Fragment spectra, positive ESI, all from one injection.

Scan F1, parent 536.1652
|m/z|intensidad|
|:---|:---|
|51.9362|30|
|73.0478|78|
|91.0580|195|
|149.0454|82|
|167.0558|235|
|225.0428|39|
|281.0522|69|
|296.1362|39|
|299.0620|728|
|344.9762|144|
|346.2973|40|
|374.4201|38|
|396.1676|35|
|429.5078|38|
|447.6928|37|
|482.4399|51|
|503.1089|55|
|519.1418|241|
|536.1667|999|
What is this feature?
Reads as siloxane background ion. Confidence 0.95. Observed at 1630 s.

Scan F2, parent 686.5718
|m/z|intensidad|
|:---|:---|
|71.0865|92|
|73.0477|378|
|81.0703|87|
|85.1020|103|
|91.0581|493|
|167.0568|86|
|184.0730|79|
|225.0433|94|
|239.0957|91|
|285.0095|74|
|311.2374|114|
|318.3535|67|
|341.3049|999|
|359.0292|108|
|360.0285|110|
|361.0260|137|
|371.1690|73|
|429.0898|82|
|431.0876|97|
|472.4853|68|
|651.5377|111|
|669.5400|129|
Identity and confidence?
Composition C43H76NO5+; not identified further. Observed at 1662 s.

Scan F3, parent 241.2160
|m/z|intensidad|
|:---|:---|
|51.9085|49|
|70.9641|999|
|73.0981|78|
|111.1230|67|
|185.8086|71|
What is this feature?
Best ion formula, uncertain: C15H29O2+. Some main peaks are unassigned, so the spectrum may be mixed. Observed at 1659 s.

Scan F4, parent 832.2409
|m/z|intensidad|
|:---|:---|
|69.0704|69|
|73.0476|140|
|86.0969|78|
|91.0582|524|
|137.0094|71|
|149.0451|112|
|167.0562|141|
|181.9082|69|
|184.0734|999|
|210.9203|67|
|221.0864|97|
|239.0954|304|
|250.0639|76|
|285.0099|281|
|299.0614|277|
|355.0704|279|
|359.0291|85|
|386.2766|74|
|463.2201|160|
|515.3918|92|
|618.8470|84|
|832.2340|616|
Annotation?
Reads as siloxane background ion. Confidence 0.95. Observed at 1650 s.

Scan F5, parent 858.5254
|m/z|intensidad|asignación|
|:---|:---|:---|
|71.0747|31||
|71.0866|35|C5H11+|
|81.0705|45|C6H9+|
|86.0971|48|C5H12N+|
|93.0703|33|C7H9+|
|95.0863|49|C7H11+|
|110.0220|39|C3H5NNaO2+|
|111.1172|26|C8H15+|
|120.9663|331||
|131.0858|30|C10H11+|
|155.1459|31||
|184.0732|391||
|207.9985|462|C3H8NNaO6P+|
|208.2486|27||
|237.8126|26||
|384.3000|34||
|418.3752|33||
|470.6508|31||
|616.7051|30||
|673.6121|59||
|723.9366|49||
|858.5244|999|precursor|
What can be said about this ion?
C46H78NNaO10P+; most likely C46H78NO10P as [M+Na]+. No structure assigned. Confidence 0.89. Observed at 1623 s.

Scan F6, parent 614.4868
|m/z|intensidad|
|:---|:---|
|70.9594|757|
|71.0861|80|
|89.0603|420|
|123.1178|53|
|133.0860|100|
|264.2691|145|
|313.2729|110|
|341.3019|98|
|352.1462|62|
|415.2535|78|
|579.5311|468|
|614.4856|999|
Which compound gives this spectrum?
By mass alone: 123.1178 C9H15+, 89.0603 C4H9O2+, 71.0861 C5H11+. Possible markers: 89.0603 (polyethylene glycol unit). Formula: undetermined. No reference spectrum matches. Observed at 1638 s.

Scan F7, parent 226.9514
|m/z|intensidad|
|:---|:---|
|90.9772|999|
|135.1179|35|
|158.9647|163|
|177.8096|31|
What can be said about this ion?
Probably not a sample metabolite as such: salt cluster ion, C3HO4F3Na3+. Confidence 0.97. Observed at 1663 s.

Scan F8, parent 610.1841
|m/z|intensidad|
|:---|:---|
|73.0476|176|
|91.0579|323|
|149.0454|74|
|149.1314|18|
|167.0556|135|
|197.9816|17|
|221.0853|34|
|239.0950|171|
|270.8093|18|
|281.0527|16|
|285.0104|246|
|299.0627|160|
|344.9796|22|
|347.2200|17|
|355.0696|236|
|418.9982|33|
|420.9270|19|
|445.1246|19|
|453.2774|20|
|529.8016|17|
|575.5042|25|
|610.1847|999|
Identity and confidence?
Reads as siloxane background ion. Confidence 0.95. Observed at 1649 s.

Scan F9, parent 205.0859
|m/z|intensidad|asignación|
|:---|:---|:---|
|57.0707|73|C4H9+|
|71.0048|314||
|71.0090|554||
|87.0446|774|C4H7O2+|
|127.1403|60||
|149.0237|999|C8H5O3+ (loss of C4H8)|
|173.0831|66||
|174.1468|58||
|198.2062|67||
Which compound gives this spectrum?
Tentatively Monobutyl phthalate, CCCCOC(=O)c1ccccc1C(=O)O or a related isomer (C12H14O4, [M+H-H2O]+). Confidence 0.58. Observed at 1634 s.
Ranked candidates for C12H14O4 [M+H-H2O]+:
- 0.40 Monobutyl phthalate, CCCCOC(=O)c1ccccc1C(=O)O
- 0.10 Diethyl phthalate, CCOC(=O)c1ccccc1C(=O)OCC
- 0.50 other

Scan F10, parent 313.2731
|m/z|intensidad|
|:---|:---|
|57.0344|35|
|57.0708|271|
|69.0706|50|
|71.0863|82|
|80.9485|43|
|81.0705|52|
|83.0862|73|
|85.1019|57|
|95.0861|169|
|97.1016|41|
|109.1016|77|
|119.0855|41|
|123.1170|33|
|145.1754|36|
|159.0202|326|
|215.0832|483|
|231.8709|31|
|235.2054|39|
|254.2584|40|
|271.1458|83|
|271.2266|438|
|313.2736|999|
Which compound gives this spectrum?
Composition C19H37O3+; not identified further. Observed at 1629 s.

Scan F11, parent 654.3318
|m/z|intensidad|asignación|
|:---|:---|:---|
|57.0707|44|C4H9+|
|70.9879|284||
|83.0498|28||
|147.1171|38||
|150.8804|21||
|232.7990|23||
|295.1102|25||
|335.9176|25||
|337.0237|235|C11H15O8P2+|
|393.0865|227|C15H23O8P2+|
|469.1175|50||
|525.1813|361|C25H35O8P2+|
|581.2427|327|C29H43O8P2+ (loss of C4H11N)|
|605.8657|26||
|612.6993|23||
|637.3058|999|C33H51O8P2+ (loss of NH3)|
|654.3281|43|precursor|
Which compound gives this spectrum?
[M+NH4]+ of C33H50O8P2; best candidate, uncertain: CC(C)(C)c1ccc(OP2(=O)OCC3(CO2)COP(=O)(Oc2ccc(C(C)(C)C)cc2C(C)(C)C)OC3)c(C(C)(C)C)c1. Class: Organic phosphoric acids and derivatives. Confidence 0.64. Observed at 1626 s.
Ranked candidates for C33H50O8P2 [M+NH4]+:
- 0.64 CC(C)(C)c1ccc(OP2(=O)OCC3(CO2)COP(=O)(Oc2ccc(C(C)(C)C)cc2C(C)(C)C)OC3)c(C(C)(C)C)c1
- 0.36 other

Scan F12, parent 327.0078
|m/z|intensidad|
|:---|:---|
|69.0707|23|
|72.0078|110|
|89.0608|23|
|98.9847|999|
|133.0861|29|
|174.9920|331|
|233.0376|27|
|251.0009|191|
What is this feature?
Best ion formula, uncertain: C9H19Cl3O4P+. Observed at 1629 s.

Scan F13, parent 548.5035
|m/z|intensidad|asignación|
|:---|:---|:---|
|57.0709|67|C4H9+|
|71.0864|52|C5H11+|
|85.1019|31||
|107.0496|999|C7H7O+|
|121.0650|30||
|149.0599|453|C9H9O2+|
|163.1118|99|C11H15O+|
|167.0706|54|C9H11O3+|
|205.1228|29||
|219.1740|36||
|264.2696|18||
|419.3521|215|C27H47O3+|
|475.4151|755|C31H55O3+ (loss of C4H11N)|
|531.4771|51||
|548.5093|90|precursor|
Which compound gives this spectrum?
Likely Irganox 1076, CCCCCCCCCCCCCCCCCCOC(=O)CCc1cc(C(C)(C)C)c(O)c(C(C)(C)C)c1 or a close isomer (C35H62O3, [M+NH4]+). Class: Fatty Acyls. Confidence 0.75. Observed at 1637 s.
Ranked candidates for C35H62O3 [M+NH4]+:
- 0.75 Irganox 1076, CCCCCCCCCCCCCCCCCCOC(=O)CCc1cc(C(C)(C)C)c(O)c(C(C)(C)C)c1
- 0.03 octadecyl 3-(2,3-ditert-butyl-4-hydroxyphenyl)propanoate, CCCCCCCCCCCCCCCCCCOC(=O)CCc1ccc(O)c(C(C)(C)C)c1C(C)(C)C
- 0.22 other

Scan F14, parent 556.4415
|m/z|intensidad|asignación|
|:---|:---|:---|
|89.0603|571|C4H9O2+|
|92.0045|63||
|133.0863|278|C6H13O3+|
|327.8085|61||
|336.7139|64||
|371.2277|100|C16H35O9+|
|382.8405|78||
|556.4435|999|precursor|
What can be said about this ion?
Tentatively Octaethylene glycol monododecyl ether, CCCCCCCCCCCCOCCOCCOCCOCCOCCOCCOCCOCCO or a related isomer (C28H58O9, [M+NH4]+). Class: Organooxygen compounds. Confidence 0.52. Observed at 1646 s.
Ranked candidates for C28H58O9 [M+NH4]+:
- 0.40 Octaethylene glycol monododecyl ether, CCCCCCCCCCCCOCCOCCOCCOCCOCCOCCOCCOCCO
- 0.60 other

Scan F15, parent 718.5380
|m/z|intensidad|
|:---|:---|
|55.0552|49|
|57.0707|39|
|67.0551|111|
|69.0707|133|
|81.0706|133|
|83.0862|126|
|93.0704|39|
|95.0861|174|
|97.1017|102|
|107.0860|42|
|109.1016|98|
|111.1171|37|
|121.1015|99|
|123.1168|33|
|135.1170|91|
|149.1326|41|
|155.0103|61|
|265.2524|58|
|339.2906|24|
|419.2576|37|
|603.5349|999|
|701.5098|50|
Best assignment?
Composition C39H77NO8P+; not identified further. Observed at 1655 s.

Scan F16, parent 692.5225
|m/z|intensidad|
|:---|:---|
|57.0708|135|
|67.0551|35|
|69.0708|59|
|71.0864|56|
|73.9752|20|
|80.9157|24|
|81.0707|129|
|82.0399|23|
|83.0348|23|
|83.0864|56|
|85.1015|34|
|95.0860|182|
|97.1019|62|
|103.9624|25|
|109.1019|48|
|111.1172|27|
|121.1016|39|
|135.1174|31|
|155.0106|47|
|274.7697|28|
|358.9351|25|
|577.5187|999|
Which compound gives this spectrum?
Composition C37H75NO8P+; not identified further. Observed at 1650 s.

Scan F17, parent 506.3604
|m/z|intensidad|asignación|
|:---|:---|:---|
|62.9713|21||
|66.9714|28||
|168.1386|29||
|245.0380|30||
|264.2685|999|C18H34N+|
|347.9514|29||
|373.6646|30||
|390.3759|110||
|391.3430|30||
|408.3829|189||
|488.3484|693||
What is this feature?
A weak lead: CerP 26:1;O2, C26H52NO6P, [M+H]+. A better scan would help confirm this. Confidence 0.57. Observed at 1647 s.

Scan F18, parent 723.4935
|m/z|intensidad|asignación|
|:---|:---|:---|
|55.0551|42|C4H7+|
|60.0817|46||
|67.0551|44|C5H7+|
|67.9816|23||
|69.0706|50|C5H9+|
|80.9360|27||
|81.0704|116|C6H9+|
|83.0862|49|C6H11+|
|95.0862|99|C7H11+|
|97.1022|44|C7H13+|
|109.1017|38|C8H13+|
|111.1173|24|C8H15+|
|120.9665|201||
|121.1018|35|C9H13+|
|135.1170|57|C10H15+|
|184.0741|39||
|265.2504|25|C16H34NaO+|
|300.2805|25||
|496.2684|61||
|563.7274|30||
|576.3668|27||
|723.4938|999|precursor|
Annotation?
Best ion formula, uncertain: C39H73NaO8P+. Class: Glycerophospholipids. Confidence 0.81. Observed at 1642 s.

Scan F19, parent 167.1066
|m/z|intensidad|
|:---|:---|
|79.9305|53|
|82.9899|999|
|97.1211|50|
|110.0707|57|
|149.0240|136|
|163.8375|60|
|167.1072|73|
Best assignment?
C10H15O2+; most likely C10H14O2 as [M+H]+. No structure assigned. Some main peaks are unassigned, so the spectrum may be mixed. Observed at 1661 s.

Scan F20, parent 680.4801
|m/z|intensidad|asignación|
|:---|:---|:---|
|95.9115|37||
|235.2726|45||
|349.6846|44||
|362.9613|43||
|363.0055|49||
|383.1417|52|C22H24O4P+|
|439.2039|377|C26H32O4P+|
|456.1926|53||
|495.2661|869|C30H40O4P+|
|515.6279|40||
|551.3279|84||
|663.4546|999|C42H64O4P+ (loss of NH3)|
What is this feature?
[M+NH4]+ of C42H63O4P, probably Tris(2,4-di-tert-butylphenyl)phosphate, CC(C)(C)c1ccc(OP(=O)(Oc2ccc(C(C)(C)C)cc2C(C)(C)C)Oc2ccc(C(C)(C)C)cc2C(C)(C)C)c(C(C)(C)C)c1. Class: Organic phosphoric acids and derivatives. Confidence 0.74. Observed at 1643 s.
Ranked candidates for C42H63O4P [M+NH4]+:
- 0.74 Tris(2,4-di-tert-butylphenyl)phosphate, CC(C)(C)c1ccc(OP(=O)(Oc2ccc(C(C)(C)C)cc2C(C)(C)C)Oc2ccc(C(C)(C)C)cc2C(C)(C)C)c(C(C)(C)C)c1
- 0.26 other

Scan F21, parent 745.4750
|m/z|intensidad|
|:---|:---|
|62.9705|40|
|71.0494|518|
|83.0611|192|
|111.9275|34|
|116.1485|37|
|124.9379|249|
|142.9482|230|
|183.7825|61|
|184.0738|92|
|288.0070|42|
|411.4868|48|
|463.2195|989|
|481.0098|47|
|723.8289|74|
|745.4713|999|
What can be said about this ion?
By mass alone: 83.0611 C4H7N2+, 71.0494 C4H7O+. Formula: undetermined. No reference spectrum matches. Observed at 1621 s.

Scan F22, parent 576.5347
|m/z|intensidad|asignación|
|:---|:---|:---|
|55.0552|81|C4H7+|
|57.0708|999|C4H9+|
|63.9220|63||
|67.0550|460|C5H7+|
|69.0707|571|C5H9+|
|71.0863|455|C5H11+|
|75.9656|61||
|81.0706|843|C6H9+|
|83.0861|667|C6H11+|
|85.1018|280|C6H13+|
|93.0703|80|C7H9+|
|95.0861|862|C7H11+|
|97.1019|445|C7H13+|
|109.1018|394|C8H13+|
|111.1169|68|C8H15+|
|121.1020|273|C9H13+|
|123.1171|117|C9H15+|
|135.1175|150|C10H15+|
|149.1326|95|C11H17+|
|230.1832|79||
|255.8267|67||
|453.7275|86||
Which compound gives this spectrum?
C37H70NO3+; most likely C37H66O3 as [M+NH4]+. No structure assigned. Confidence 0.74. Observed at 1648 s.
Ranked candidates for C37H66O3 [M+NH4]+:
- 0.07 Epomusenin A, CCCCCCCCCCCCC=CCCC1OC1CCCCCCCCCCCCCCC1=CC(C)OC1=O
- 0.04 CCCCCCCCCCCCCCC1OC1CCC=CCCCCCCCCCCCCC1=CC(C)OC1=O (in silico)
- 0.89 other

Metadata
Organism: Mus musculus
MS platform: Q Exactive
Study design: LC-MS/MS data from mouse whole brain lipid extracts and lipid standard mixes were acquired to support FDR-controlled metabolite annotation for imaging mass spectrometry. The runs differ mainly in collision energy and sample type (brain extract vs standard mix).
Run details: material: whole brain; genotype: wild type; extract: chloroform lipid extract, 3x diluted; method: reverse phase LC, Q Exactive, positive mode
Dataset: MetaboLights MTBLS378 - GNPS FDR-controlled metabolite annotation for high-resolution imaging mass spectrometry imaging MS (LC-MS assay)
MassIVE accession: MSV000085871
